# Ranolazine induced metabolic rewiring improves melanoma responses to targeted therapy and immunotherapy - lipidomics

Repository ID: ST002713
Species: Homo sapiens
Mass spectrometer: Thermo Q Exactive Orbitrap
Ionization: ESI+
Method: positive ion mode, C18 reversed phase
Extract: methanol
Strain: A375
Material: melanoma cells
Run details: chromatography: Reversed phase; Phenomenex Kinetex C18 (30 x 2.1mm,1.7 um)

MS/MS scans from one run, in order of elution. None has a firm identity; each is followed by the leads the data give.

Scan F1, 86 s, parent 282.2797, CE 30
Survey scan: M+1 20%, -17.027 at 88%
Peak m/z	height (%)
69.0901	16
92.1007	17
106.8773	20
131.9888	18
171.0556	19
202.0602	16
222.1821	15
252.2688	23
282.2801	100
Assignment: Tentative composition C18H36NO+.

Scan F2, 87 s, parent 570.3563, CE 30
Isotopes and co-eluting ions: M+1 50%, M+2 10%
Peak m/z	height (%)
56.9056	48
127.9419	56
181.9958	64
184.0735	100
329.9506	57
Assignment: Likely the lipid LPC 22:5 (C30H52NO7P, [M+H]+).

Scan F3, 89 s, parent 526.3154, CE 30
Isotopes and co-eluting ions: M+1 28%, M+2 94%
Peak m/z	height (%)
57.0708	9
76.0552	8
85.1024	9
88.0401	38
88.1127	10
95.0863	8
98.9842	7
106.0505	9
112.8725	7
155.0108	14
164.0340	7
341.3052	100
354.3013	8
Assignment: The ion is C24H49NO9P+.

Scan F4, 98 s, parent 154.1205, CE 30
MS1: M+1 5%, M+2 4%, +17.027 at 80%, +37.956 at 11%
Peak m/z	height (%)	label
58.0659	25	C3H8N+ (C4H9NaO lost)
72.0817	14	C4H10N+ (C3H7NaO lost)
84.0816	18	C5H10N+ (C2H7NaO lost)
92.1013	20
111.0658	34
112.0758	12
125.0814	31
126.0900	14	C5H13NNaO+ (C2H4 lost)
154.1215	100	precursor
Assignment: Tentative composition C7H17NNaO+. A better scan would help confirm this. Estimated probability 0.71.
Chance of each structure for C7H17NO [M+Na]+: N,N-diethylpropan-2-amine oxide, CC[N+]([O-])(CC)C(C)C (0.18); N,N-diethylpropan-1-amine oxide, CCC[N+]([O-])(CC)CC (in silico) (0.05); none of these (0.77)

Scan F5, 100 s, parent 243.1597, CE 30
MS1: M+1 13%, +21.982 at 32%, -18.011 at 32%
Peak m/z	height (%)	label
67.0551	69	C5H7+ (C8H16O4 lost)
81.0706	100	C6H9+ (C7H14O4 lost)
91.0553	50	C7H7+ (C6H16O4 lost)
92.1044	81
154.9639	48
Assignment: Tentative composition C13H23O4+. A better scan would help confirm this. Estimated probability 0.86.
Chance of each structure for C13H22O4 [M+H]+: methyl 2-acetyloxy-1-butylcyclopentane-1-carboxylate, CCCCC1(C(=O)OC)CCCC1OC(C)=O (0.12); Disseminin B, CC(O)C(C)C(=O)C1COC2(C)OCC1C2C (0.03); none of these (0.85)

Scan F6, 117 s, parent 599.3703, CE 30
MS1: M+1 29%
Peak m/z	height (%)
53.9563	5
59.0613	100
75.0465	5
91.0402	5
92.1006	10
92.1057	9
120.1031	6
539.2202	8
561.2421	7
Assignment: Small ions: 120.1031 C5H14NO2+, 59.0613 C2H7N2+. Formula candidates: C34H51N2O7+ (score 0.13, explains 40%).

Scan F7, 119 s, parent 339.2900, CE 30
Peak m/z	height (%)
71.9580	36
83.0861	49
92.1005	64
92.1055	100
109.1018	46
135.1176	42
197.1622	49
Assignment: The ion is C21H39O3+. A better scan would help confirm this. Much of the strong signal is not assigned to this ion. The spectrum may be mixed.

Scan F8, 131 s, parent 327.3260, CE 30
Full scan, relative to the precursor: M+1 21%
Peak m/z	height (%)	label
55.0553	23	C4H7+
57.0708	96	C4H9+
67.0551	15	C5H7+
69.0707	30	C5H9+
71.0864	89	C5H11+
81.0708	32	C6H9+
83.0865	35	C6H11+
85.1020	53	C6H13+
89.0604	36
92.1054	9
95.0861	47	C7H11+
97.0652	11	C6H9O+
97.1021	35	C7H13+
98.9847	10
103.0759	28	C5H11O2+
104.0229	8
109.1016	31	C8H13+
111.0809	9	C7H11O+
111.1176	20	C8H15+
117.0916	8	C6H13O2+
121.1010	8	C9H13+
122.9880	7
123.1176	18	C9H15+
131.1071	10	C7H15O2+ (C14H28 lost)
149.1321	9
267.2676	11
282.9397	7
285.2785	100
Assignment: Likely formula C21H42O2 ([M+H]+, ion C21H43O2+). Class: Fatty Acyls. Estimated probability 0.98.

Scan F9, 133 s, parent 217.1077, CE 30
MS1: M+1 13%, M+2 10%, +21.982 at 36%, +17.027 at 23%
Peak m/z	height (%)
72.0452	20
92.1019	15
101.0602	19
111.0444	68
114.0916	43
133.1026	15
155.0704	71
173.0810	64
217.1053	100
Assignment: Small ions: 133.1026 C10H13+, 111.0444 C6H7O2+, 101.0602 C5H9O2+, 72.0452 C3H6NO+.

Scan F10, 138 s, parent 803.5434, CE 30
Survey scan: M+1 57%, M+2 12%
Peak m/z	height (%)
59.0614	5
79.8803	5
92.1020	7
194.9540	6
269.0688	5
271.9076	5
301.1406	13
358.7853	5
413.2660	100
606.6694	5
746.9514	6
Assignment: Tentative composition C48H76NaO8+.

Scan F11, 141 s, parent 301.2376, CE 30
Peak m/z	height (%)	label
53.9906	13
90.0273	15
101.0603	59	C5H9O2+
111.0445	35	C6H7O2+ (C11H26O2 lost)
129.0547	100	C6H9O3+ (C11H24O lost)
Assignment: Likely formula C17H32O4 ([M+H]+, ion C17H33O4+). Class: Fatty Acyls. Estimated probability 0.75. The spectrum may be mixed.
Chance of each structure for C17H32O4 [M+H]+: 6-oxo-6-undecoxyhexanoic acid, CCCCCCCCCCCOC(=O)CCCCC(=O)O (in silico) (0.09); 6-O-(3-methylpentyl) 1-O-pentyl hexanedioate, CCCCCOC(=O)CCCCC(=O)OCCC(C)CC (0.05); 6-O-hexyl 1-O-pentyl hexanedioate, CCCCCCOC(=O)CCCCC(=O)OCCCCC (0.04); none of these (0.82)

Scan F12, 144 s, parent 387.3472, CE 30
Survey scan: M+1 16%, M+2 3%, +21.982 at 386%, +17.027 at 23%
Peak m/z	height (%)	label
57.0344	22	C3H5O+
57.0709	100	C4H9+
59.0613	50
69.0707	18	C5H9+
71.0865	79	C5H11+
79.0550	21	C6H7+
81.0705	53	C6H9+
83.0863	38	C6H11+
85.1018	51	C6H13+
92.1049	60
95.0863	62	C7H11+
97.1017	39	C7H13+
105.0707	18	C8H9+
109.1016	32	C8H13+
123.1168	28	C9H15+
181.8244	16
182.8439	16
280.0782	18
369.3368	48
370.3717	19
Assignment: Likely the lipid MG 20:0 (C23H46O4, [M+H]+). Estimated probability 0.89.

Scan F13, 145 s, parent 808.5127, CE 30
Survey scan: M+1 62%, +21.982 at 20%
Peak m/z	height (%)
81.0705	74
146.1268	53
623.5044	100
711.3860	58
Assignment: Tentative composition C44H75NO10P+.

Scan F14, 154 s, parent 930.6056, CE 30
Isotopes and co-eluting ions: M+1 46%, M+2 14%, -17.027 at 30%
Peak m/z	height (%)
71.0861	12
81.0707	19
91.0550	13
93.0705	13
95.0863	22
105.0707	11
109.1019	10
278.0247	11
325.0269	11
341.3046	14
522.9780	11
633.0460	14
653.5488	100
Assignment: The ion is C49H89NO13P+.

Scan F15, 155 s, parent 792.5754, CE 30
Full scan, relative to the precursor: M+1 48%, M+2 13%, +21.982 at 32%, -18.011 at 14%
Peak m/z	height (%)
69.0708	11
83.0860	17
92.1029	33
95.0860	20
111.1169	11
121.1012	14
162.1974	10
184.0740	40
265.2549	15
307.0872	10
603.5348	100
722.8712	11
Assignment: The ion is C42H83NO10P+.

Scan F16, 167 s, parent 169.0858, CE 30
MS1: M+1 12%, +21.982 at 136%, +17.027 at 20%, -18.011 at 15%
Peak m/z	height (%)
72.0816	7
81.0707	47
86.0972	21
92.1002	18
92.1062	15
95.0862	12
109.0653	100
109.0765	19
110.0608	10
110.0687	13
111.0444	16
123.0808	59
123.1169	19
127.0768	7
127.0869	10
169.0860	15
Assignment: Mass differences fit CH2O2 to 123.0808, C2H4O2 to 109.0653, C2H2O3 to 95.0862. Small ions: 123.0808 C8H11O+, 111.0444 C6H7O2+, 110.0608 C6H8NO+, 109.0765 C6H9N2+, 109.0653 C7H9O+, 95.0862 C7H11+, 81.0707 C6H9+.

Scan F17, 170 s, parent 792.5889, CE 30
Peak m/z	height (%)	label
86.0971	8	C5H12N+
125.0001	4	C2H6O4P+
184.0735	100	C5H15NO4P+
651.5341	4	C36H76O7P+ (C10H7N lost)
Assignment: Likely the lipid PC O-38:6 (C46H82NO7P, [M+H]+). Estimated probability 0.89. The spectrum may be mixed.

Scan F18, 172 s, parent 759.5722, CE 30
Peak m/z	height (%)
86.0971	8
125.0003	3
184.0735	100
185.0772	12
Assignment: Lipid PC 34:2 (C42H80NO8P, [M+H]+); chains and positions are not fixed. The selected precursor is its M+1 isotope peak. Estimated probability 0.91.

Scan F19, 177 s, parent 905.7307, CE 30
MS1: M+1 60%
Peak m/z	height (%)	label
86.0969	6	C5H12N+
92.1025	8
178.0938	4
184.0735	100	C5H15NO4P+
204.0756	4
234.9374	5
449.5125	4
Assignment: Tentatively the lipid PS O-44:1 (C50H98NO9P, [M+NH4]+). A better scan would help confirm this. Estimated probability 0.69.
